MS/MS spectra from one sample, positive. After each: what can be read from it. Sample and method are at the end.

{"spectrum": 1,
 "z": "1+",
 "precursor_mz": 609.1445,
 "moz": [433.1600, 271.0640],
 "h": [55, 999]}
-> Ion formula probably C27H29O16+. A better scan would help confirm this. RT 42.0 min. CE 35.

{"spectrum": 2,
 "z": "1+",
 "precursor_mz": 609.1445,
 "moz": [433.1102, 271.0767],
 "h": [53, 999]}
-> Ion formula probably C27H29O16+. A better scan would help confirm this. Estimated probability 0.83. RT 42.1 min. CE 35.
Annotated peaks: 271.0767 C19H11O2+
Ranked candidates for C27H28O16 [M+H]+: 13% O=C(O)C1OC(Oc2cc3oc(-c4ccccc4)cc(=O)c3c(O)c2OC2OC(CO)C(O)C(O)C2O)C(O)C(O)C1O; 7% Apigenin 7-glucuronosyl-glucoside, O=C(O)C1OC(OCC2OC(Oc3cc(O)c4c(=O)cc(-c5ccc(O)cc5)oc4c3)C(O)C(O)C2O)C(O)C(O)C1O; 3% O=C(OC1OC(CO)C(O)C(O)C1O)C1OC(Oc2cc(O)c3c(=O)cc(-c4ccc(O)cc4)oc3c2)C(O)C(O)C1O; 77% none of these

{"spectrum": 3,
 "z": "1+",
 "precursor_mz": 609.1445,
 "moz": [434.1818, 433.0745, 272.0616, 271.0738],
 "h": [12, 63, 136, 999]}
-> Ion formula probably C27H29O16+. A better scan would help confirm this. RT 42.1 min. CE 35.

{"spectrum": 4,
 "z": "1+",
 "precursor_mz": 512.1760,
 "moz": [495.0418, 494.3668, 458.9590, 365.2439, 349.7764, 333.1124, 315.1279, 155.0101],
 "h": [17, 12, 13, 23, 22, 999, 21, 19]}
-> Ion formula probably C23H30NO12+. Estimated probability 0.61. RT 42.3 min. CE 35.
Annotated peaks: 333.1124 C21H17O4+

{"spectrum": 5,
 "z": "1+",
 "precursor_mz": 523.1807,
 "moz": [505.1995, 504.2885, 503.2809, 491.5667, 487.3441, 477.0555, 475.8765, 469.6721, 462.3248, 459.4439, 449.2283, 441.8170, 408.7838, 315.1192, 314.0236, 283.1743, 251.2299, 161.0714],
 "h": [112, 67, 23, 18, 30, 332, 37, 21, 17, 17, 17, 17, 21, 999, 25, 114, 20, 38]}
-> Ion formula probably C25H31O12+. Some main peaks are unassigned, so the spectrum may be mixed. RT 42.5 min. CE 35.

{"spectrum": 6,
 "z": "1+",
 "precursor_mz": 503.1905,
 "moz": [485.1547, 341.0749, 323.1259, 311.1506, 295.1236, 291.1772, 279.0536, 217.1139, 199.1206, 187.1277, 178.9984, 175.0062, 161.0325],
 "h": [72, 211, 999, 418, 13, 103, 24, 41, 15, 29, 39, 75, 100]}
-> Neutral losses: C6H12O6 to 323.1259. RT 43.1 min. CE 35.

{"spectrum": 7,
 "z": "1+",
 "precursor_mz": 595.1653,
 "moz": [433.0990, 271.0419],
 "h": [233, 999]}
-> The ion is C27H31O15+. A better scan would help confirm this. Some main peaks are unassigned, so the spectrum may be mixed. RT 43.1 min. CE 35.

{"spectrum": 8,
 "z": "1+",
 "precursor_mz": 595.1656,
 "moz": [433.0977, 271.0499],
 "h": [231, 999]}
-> Ion formula probably C27H31O15+. A better scan would help confirm this. Some main peaks are unassigned, so the spectrum may be mixed. RT 43.2 min. CE 35.

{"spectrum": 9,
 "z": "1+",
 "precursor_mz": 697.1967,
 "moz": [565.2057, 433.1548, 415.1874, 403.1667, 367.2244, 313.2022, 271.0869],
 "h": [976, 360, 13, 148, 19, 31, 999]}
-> Ranked ion formulas (unconfirmed): C25H38N4O17P+ 0.23. RT 43.3 min. CE 35.

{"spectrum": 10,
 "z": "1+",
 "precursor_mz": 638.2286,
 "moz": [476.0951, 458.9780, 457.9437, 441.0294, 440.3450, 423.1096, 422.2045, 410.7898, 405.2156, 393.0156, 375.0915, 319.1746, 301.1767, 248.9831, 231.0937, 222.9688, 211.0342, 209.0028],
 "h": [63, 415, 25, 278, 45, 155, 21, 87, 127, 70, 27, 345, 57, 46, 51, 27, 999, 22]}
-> Ion formula probably C26H40NO17+. A better scan would help confirm this. RT 43.5 min. CE 35.

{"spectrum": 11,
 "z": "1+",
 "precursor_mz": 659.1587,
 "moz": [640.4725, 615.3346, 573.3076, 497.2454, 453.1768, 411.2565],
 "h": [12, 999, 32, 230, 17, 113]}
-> Ion formula probably C26H36KO17+. This ion alone may not settle the call. Some main peaks are unassigned, so the spectrum may be mixed. RT 43.6 min. CE 35.

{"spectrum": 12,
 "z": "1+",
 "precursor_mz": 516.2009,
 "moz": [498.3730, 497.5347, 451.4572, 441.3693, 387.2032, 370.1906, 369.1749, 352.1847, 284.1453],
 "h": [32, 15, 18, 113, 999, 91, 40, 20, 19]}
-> Ranked ion formulas (unconfirmed): C22H34N3O9S+ 0.17. RT 43.9 min. CE 35.

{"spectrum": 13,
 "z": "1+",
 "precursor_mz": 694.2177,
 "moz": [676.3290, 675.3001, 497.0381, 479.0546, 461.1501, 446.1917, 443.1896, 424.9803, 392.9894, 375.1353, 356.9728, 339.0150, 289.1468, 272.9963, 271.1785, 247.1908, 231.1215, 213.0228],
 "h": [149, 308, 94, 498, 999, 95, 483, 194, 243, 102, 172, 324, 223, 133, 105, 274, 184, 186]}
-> Ranked ion formulas (unconfirmed): C39H34F2N3O5S+ 0.24. RT 44.1 min. CE 35.

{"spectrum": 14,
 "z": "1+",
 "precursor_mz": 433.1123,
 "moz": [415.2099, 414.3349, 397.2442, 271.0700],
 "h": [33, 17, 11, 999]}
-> Ion formula probably C21H21O10+. A better scan would help confirm this. Some main peaks are unassigned, so the spectrum may be mixed. RT 44.7 min. CE 35.

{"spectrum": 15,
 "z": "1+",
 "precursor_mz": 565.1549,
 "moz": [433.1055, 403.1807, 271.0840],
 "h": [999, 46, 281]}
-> Ion formula probably C26H29O14+. A better scan would help confirm this. Some main peaks are unassigned, so the spectrum may be mixed. RT 45.1 min. CE 35.

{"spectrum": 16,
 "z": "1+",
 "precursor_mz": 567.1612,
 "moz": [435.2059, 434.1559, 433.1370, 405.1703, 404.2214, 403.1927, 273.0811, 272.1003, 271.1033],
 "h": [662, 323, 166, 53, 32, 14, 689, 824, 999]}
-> Ion formula probably C26H29O14+. What was isolated is the M+2 isotope of that ion. Estimated probability 0.69. RT 45.3 min. CE 35.

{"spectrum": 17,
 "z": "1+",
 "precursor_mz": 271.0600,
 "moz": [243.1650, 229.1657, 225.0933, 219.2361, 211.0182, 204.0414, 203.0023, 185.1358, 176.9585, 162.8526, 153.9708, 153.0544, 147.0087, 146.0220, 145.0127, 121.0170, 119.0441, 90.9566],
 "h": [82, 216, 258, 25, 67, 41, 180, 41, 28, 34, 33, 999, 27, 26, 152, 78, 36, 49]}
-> Ion formula probably C15H11O5+. A better scan would help confirm this. RT 45.4 min. CE 35.

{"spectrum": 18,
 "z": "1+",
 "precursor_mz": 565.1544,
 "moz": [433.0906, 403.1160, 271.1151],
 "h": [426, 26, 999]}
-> The ion is C26H29O14+. A better scan would help confirm this. RT 45.5 min. CE 35.

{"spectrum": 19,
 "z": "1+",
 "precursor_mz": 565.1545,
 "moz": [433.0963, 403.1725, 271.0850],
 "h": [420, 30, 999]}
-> Ion formula probably C26H29O14+. A better scan would help confirm this. Some main peaks are unassigned, so the spectrum may be mixed. RT 45.6 min. CE 35.

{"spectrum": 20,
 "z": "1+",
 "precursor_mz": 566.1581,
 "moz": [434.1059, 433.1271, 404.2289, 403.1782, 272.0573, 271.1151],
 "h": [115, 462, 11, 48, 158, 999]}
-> The ion is C26H29O14+. What was isolated is the M+1 isotope of that ion. RT 45.6 min. CE 35.

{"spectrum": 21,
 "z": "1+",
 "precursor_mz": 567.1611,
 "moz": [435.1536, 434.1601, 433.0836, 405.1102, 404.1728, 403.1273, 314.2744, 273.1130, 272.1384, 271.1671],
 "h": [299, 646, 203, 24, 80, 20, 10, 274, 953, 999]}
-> Ion formula probably C26H29O14+. What was isolated is the M+2 isotope of that ion. RT 45.7 min. CE 35.

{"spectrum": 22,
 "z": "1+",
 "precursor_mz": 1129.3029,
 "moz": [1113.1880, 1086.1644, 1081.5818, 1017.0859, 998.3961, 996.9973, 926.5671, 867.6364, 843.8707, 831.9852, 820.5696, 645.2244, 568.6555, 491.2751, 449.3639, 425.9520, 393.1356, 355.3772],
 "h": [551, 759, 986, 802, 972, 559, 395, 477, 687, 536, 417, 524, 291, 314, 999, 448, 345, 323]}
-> Ion formula probably C52H57O28+. Some main peaks are unassigned, so the spectrum may be mixed. RT 45.7 min. CE 35.

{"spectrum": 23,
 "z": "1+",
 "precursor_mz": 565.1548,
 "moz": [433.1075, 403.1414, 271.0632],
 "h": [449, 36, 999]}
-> Ion formula probably C26H29O14+. A better scan would help confirm this. Some main peaks are unassigned, so the spectrum may be mixed. RT 46.0 min. CE 35.

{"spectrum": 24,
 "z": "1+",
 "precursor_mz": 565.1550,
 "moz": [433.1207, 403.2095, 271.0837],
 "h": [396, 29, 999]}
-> Ion formula probably C26H29O14+. A better scan would help confirm this. RT 46.1 min. CE 35.

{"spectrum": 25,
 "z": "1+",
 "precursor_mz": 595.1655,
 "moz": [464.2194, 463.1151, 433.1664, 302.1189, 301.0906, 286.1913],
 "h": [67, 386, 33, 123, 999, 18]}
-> Ion formula probably C27H31O15+. A better scan would help confirm this. Estimated probability 0.88. RT 46.1 min. CE 35.
Annotated peaks: 301.0906 C13H17O8+

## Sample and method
Listed for the study as a whole: Petroselinum crispum, blank sample
Acquired on: LTQ-FT (Thermo Fisher Scientific)
Sample: tissue: root; cultivar: Paramount; treatment: cultivation shelf grown; organism: Petroselinum crispum
Study: LC-MS analysis of parsley
Repository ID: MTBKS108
